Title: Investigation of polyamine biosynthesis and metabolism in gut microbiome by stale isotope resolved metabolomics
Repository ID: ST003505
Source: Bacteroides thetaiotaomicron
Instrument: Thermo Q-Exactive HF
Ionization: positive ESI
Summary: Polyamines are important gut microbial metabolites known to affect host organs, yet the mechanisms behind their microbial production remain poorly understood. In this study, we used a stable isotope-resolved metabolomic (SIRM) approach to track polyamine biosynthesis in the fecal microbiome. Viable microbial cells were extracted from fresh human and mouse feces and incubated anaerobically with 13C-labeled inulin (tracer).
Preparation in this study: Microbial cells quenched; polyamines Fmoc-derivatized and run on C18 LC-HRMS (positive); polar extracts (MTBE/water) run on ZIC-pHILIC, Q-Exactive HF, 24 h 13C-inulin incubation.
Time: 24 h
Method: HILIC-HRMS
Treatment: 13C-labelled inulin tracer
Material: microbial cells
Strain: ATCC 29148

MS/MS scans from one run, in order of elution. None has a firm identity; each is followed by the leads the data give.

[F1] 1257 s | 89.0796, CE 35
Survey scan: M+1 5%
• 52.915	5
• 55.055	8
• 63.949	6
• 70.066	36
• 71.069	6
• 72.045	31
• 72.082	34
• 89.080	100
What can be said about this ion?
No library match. No confident formula.

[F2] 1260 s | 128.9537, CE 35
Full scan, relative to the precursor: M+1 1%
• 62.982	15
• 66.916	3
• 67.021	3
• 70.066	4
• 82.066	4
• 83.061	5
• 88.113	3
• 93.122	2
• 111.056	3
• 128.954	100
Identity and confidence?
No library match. No confident formula.

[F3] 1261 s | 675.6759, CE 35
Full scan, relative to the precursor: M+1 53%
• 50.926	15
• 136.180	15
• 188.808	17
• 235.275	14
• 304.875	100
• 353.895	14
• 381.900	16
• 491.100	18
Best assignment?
Likely inorganic or metal-containing ion.
